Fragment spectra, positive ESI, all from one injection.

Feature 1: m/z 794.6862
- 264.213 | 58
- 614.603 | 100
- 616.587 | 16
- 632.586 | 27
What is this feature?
Ion formula C48H92NO7+; adduct and structure open. A better scan would help confirm this. Observed at 1465 s.

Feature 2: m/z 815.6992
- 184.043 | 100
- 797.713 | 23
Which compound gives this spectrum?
Ion formula probably C47H96N2O6P+. (p = 0.76). Observed at 1493 s.

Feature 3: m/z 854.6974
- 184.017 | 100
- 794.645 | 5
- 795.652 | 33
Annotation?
Ion formula probably C50H97NO7P+. Observed at 1454 s.

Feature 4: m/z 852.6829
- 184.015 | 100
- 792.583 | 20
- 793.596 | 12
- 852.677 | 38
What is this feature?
Probably PC O-42:4, C50H94NO7P, as [M+H]+. A better scan would help confirm this. (p = 0.78). Observed at 1443 s.
Assigned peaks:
  m/z 184.015 C7H7NO3P+
  m/z 852.677 C50H95NO7P+ (precursor)

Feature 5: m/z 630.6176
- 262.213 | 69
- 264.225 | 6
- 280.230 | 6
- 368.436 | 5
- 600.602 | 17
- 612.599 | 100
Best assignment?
Likely inorganic or metal-containing ion. (p = 0.80). Observed at 1484 s.

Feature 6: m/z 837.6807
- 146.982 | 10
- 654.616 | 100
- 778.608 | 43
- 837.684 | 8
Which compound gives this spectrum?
Probably SM 42:1;O2, C47H95N2O6P, as [M+Na]+. (p = 0.83). Observed at 1469 s.
Assigned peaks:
  m/z 146.982 C2H5NaO4P+
  m/z 778.608 C44H86NNaO6P+ (C3H9N lost)
  m/z 837.684 C47H95N2NaO6P+ (precursor)

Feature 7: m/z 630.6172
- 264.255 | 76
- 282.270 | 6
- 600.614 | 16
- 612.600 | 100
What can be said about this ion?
Likely inorganic or metal-containing ion. (p = 0.80). Observed at 1466 s.

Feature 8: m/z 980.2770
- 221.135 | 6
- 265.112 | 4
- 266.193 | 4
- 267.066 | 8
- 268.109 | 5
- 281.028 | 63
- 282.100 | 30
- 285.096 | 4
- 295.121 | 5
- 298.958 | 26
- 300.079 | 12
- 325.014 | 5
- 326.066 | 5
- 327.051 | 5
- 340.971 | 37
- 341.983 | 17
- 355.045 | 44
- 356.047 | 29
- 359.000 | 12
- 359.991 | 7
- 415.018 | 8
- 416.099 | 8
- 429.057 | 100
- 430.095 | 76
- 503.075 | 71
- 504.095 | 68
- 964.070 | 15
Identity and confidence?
Likely siloxane background ion. A better scan would help confirm this. (p = 0.93). Observed at 1480 s.

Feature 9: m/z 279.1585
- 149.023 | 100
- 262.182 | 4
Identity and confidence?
Ion C16H23O4+, likely [M+H]+ of C16H22O4; structure open. (p = 0.89). Observed at 1493 s.
Structure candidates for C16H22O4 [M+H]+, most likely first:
  Diisobutyl phthalate, CC(C)COC(=O)c1ccccc1C(=O)OCC(C)C (0.29)
  Dibutyl phthalate, CCCCOC(=O)c1ccccc1C(=O)OCCCC (0.07)
  Octyl hydrogen phthalate, CCCCCCCCOC(=O)c1ccccc1C(=O)O (0.05)
  MEHP, CCCCC(CC)COC(=O)c1ccccc1C(=O)O (0.05)
  other (0.54)
Assigned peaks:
  m/z 149.023 C8H5O3+

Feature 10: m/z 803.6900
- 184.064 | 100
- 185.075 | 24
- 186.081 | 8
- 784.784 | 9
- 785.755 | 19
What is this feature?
Ion formula probably C46H94N2O6P+. The selected precursor is its M+2 isotope peak. (p = 0.58). Observed at 1430 s.

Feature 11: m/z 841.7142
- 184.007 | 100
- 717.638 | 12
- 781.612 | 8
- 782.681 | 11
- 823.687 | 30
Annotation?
Ion formula probably C49H98N2O6P+. (p = 0.51). Observed at 1454 s.
Assigned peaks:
  m/z 782.681 C47H93NO5P+ (C2H5NO lost)

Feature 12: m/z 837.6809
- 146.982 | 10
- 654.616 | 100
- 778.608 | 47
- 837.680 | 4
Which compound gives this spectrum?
Probably SM 42:1;O2, C47H95N2O6P, as [M+Na]+. (p = 0.83). Observed at 1452 s.
Assigned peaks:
  m/z 146.982 C2H5NaO4P+
  m/z 778.608 C44H86NNaO6P+ (C3H9N lost)
  m/z 837.680 C47H95N2NaO6P+ (precursor)

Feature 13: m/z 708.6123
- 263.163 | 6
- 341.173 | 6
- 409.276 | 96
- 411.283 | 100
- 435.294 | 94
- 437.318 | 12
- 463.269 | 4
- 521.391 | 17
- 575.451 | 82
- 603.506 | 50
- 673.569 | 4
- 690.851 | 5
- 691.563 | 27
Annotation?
Ion formula C43H82NO6+; adduct and structure open. A better scan would help confirm this. Much of the strong signal is not assigned to this ion. Observed at 1491 s.

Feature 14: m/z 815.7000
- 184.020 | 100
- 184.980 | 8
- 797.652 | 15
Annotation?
Ion formula C47H96N2O6P+; adduct and structure open. A better scan would help confirm this. Much of the strong signal is not assigned to this ion. Observed at 1435 s.

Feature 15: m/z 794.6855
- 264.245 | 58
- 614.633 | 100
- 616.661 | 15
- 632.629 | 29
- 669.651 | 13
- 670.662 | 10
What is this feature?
Probably HexCer 42:1;O2, C48H93NO8, as [M+H-H2O]+. (p = 0.84). Observed at 1475 s.
Assigned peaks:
  m/z 670.662 C46H86O2+•

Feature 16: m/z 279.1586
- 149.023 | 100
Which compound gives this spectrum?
Ion C16H23O4+, likely [M+H]+ of C16H22O4; structure open. (p = 0.90). Observed at 1484 s.
Structure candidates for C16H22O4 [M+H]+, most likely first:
  Diisobutyl phthalate, CC(C)COC(=O)c1ccccc1C(=O)OCC(C)C (0.29)
  Octyl hydrogen phthalate, CCCCCCCCOC(=O)c1ccccc1C(=O)O (0.07)
  Dibutyl phthalate, CCCCOC(=O)c1ccccc1C(=O)OCCCC (0.07)
  other (0.57)
Assigned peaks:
  m/z 149.023 C8H5O3+

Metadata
Acquired on: LTQ Velos ETD
Study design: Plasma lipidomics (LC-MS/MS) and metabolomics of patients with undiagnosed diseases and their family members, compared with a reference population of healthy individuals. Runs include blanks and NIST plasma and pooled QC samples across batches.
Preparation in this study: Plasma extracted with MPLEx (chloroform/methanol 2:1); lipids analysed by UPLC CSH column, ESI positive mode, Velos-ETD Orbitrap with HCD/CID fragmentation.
Method: LC-MS/MS lipidomics, positive mode
Run type: pooled QC
Data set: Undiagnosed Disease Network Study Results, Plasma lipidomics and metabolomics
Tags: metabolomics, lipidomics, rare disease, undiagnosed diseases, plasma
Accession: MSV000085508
